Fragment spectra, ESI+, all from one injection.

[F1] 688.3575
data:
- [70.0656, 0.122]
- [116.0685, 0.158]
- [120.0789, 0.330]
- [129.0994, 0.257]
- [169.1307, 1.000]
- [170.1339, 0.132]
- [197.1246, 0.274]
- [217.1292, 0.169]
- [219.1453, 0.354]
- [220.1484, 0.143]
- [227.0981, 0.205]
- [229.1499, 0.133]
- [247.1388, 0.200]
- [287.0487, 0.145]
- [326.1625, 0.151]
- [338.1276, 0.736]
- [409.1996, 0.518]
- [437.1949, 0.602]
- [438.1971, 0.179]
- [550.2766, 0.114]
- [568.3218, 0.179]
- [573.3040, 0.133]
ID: Low-mass fragments fit 70.0656 C4H8N+. Formula: undetermined. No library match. Retention 4.5 min.

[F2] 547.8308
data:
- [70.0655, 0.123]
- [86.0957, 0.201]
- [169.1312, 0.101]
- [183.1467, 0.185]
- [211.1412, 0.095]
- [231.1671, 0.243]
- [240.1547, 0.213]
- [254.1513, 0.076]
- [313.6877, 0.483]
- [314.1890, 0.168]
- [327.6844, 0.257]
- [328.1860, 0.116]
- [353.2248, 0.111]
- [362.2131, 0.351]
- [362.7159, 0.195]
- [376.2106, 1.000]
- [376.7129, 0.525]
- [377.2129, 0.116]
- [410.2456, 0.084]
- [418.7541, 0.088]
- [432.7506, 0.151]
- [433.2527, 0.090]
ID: Low-mass fragments fit 86.0957 C5H12N+, 70.0655 C4H8N+. Commonly read as 86.0957 (leucine or isoleucine immonium), though other structures fit. Formula: undetermined. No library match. Retention 4.5 min.

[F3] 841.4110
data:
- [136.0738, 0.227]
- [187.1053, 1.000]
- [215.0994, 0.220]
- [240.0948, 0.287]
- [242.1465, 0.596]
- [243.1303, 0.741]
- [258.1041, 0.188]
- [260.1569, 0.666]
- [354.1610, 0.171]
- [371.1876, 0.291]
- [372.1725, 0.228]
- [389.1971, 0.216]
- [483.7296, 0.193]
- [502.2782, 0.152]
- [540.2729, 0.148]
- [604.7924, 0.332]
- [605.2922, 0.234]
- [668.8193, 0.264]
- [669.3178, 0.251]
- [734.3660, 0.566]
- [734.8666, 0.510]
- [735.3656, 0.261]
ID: Formula: undetermined. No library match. Retention 4.5 min.

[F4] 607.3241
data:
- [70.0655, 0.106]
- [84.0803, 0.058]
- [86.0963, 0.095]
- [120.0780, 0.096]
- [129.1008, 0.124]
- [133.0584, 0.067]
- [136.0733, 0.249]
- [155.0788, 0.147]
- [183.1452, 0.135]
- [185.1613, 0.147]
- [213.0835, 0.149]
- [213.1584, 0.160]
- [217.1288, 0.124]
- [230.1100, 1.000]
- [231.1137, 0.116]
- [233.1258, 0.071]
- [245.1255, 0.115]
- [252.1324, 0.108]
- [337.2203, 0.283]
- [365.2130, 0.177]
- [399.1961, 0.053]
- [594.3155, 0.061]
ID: Low-mass fragments fit 86.0963 C5H12N+, 84.0803 C5H10N+, 70.0655 C4H8N+. Formula: undetermined. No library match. Retention 4.5 min.

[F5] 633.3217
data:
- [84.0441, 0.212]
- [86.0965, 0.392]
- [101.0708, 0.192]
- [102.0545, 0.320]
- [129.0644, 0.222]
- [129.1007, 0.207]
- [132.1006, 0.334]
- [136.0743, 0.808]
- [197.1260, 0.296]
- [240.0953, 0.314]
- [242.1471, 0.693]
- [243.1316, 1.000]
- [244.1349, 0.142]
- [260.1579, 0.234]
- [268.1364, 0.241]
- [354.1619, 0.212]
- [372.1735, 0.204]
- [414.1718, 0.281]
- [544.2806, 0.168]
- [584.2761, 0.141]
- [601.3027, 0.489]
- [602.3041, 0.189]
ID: Low-mass fragments fit 102.0545 C4H8NO2+, 101.0708 C4H9N2O+, 86.0965 C5H12N+. Commonly read as 86.0965 (leucine or isoleucine immonium), though other structures fit. Formula: undetermined. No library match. Retention 4.6 min.

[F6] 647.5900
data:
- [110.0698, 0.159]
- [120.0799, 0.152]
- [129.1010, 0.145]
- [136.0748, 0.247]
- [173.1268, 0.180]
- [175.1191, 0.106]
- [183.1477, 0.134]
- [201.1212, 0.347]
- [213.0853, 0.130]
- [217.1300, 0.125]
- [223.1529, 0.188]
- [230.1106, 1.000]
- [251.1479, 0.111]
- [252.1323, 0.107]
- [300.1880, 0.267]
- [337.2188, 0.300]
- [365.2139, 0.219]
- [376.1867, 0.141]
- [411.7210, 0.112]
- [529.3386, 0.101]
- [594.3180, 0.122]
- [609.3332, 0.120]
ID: Formula: undetermined. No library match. Retention 4.6 min.

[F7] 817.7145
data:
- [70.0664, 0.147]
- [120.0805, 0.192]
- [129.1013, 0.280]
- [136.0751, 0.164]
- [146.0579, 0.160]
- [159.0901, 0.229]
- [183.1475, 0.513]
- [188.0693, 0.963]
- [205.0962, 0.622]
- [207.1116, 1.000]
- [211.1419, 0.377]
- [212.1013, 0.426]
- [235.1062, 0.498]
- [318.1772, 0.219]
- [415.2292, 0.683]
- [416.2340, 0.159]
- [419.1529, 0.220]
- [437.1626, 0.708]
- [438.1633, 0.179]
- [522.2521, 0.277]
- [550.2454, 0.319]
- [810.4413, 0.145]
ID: Low-mass fragments fit 70.0664 C4H8N+. Formula: undetermined. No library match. Retention 4.6 min.

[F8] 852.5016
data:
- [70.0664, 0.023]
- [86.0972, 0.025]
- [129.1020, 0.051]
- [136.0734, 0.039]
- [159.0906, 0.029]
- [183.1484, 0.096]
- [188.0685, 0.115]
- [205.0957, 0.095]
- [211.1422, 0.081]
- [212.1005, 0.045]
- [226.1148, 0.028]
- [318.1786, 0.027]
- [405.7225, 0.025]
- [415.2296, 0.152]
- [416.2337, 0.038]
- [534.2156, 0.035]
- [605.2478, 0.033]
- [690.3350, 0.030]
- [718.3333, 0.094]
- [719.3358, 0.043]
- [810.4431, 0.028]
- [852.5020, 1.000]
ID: Low-mass fragments fit 86.0972 C5H12N+, 70.0664 C4H8N+. Commonly read as 86.0972 (leucine or isoleucine immonium), though other structures fit. Formula: undetermined. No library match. Retention 4.6 min.

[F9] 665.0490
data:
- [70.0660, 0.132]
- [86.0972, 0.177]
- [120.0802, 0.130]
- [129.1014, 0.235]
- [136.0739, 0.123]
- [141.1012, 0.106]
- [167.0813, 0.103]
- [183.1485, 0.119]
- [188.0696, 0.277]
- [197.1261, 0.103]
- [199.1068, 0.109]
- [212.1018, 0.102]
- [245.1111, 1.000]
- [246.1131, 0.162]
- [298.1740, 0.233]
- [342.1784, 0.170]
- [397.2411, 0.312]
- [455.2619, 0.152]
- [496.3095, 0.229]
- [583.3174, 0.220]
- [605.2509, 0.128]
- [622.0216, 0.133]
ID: Low-mass fragments fit 86.0972 C5H12N+, 70.0660 C4H8N+. Commonly read as 86.0972 (leucine or isoleucine immonium), though other structures fit. Formula: undetermined. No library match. Retention 4.7 min.

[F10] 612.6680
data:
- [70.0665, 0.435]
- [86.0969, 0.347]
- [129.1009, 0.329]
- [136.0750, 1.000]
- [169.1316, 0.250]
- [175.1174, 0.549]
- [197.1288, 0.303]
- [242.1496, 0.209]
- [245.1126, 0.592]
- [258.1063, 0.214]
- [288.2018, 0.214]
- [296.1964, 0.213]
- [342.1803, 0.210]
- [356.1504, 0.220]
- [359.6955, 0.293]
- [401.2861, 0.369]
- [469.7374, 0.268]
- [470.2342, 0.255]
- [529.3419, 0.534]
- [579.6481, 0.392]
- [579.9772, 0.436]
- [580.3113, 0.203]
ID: Low-mass fragments fit 86.0969 C5H12N+, 70.0665 C4H8N+. Commonly read as 86.0969 (leucine or isoleucine immonium), 70.0665 (proline immonium), though other structures fit. Formula: undetermined. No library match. Retention 4.7 min.

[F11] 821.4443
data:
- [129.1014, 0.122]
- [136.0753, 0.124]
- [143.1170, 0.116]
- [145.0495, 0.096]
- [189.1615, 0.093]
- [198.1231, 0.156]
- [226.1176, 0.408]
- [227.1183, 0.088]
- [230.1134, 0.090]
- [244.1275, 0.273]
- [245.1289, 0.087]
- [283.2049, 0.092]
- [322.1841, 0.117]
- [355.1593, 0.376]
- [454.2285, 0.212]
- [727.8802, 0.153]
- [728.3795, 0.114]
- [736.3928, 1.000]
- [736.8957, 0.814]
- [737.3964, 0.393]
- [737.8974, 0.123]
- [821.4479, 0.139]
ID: Formula: undetermined. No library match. Retention 4.7 min.

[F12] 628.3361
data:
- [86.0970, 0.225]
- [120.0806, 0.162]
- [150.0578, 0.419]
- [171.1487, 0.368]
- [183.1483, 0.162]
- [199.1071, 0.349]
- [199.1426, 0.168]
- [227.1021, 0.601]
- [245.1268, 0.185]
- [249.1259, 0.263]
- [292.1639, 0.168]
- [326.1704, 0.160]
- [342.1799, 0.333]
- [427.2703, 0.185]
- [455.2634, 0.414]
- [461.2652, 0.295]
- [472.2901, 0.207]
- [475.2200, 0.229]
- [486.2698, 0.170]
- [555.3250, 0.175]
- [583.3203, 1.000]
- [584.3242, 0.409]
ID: Low-mass fragments fit 86.0970 C5H12N+. Commonly read as 86.0970 (leucine or isoleucine immonium), though other structures fit. Formula: undetermined. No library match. Retention 4.7 min.

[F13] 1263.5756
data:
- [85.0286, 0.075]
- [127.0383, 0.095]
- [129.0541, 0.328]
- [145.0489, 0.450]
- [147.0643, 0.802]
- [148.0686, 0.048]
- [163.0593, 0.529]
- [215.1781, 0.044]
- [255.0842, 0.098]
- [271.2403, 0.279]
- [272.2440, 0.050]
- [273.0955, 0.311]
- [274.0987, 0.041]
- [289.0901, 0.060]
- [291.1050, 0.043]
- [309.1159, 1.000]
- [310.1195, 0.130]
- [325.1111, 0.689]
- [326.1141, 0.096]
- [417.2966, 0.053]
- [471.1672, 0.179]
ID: [M+H]+ of C56H94O31; a weak lead is C=CC(C)(CCC=C(C)CCC=C(C)CCC=C(C)COC1OC(COC2OC(C)C(O)C(O)C2O)C(O)C(O)C1OC1OC(CO)C(O)C(O)C1O)OC1OC(CO)C(OC2OC(CO)C(O)C(O)C2O)C(O)C1OC1OC(CO)C(O)C(O)C1O or something close to it. Retention 4.7 min.
Annotated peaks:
  471.1672: C25H27O9+
  325.1111: C12H21O10+
  309.1159: C12H21O9+
  291.1050: C19H15O3+
  289.0901: C12H17O8+
  273.0955: C12H17O7+
  271.2403: C20H31+
  215.1781: C16H23+
  163.0593: C6H11O5+
  147.0643: C6H11O4+
  145.0489: C6H9O4+
  129.0541: C6H9O3+
  127.0383: C6H7O3+
  85.0286: C4H5O2+

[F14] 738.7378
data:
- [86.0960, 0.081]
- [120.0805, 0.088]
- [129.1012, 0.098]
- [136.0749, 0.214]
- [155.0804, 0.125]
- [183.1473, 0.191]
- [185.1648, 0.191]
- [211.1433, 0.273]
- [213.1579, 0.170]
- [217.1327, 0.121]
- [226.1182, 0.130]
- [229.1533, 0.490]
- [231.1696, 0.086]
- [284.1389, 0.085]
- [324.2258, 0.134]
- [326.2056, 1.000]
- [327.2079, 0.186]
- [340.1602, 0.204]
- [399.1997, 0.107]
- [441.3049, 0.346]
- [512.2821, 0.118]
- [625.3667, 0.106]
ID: Low-mass fragments fit 86.0960 C5H12N+. Formula: undetermined. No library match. Retention 4.7 min.

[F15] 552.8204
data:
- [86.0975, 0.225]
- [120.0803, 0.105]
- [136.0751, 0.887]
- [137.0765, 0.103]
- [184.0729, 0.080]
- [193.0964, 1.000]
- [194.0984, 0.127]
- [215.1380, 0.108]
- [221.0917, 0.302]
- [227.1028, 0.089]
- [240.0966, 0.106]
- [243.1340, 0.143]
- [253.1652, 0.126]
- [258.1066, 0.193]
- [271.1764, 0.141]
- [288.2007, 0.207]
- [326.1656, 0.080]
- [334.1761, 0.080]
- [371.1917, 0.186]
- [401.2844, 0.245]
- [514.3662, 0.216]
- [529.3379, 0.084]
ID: Low-mass fragments fit 86.0975 C5H12N+. Formula: undetermined. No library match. Retention 4.8 min.

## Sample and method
Source given for the study: food metagenome
MS platform: maXis
Preparation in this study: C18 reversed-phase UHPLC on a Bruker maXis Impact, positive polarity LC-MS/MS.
Method: maXis Impact C18 RP-UHPLC positive mode
Setting: food
Material: home made stuffed peppers (cumin, salt, pepper, creamcheese, chedar cheese, mozerella cheese, bacon, jalipino peppers)
Data set: GFOP CMI workshop test data
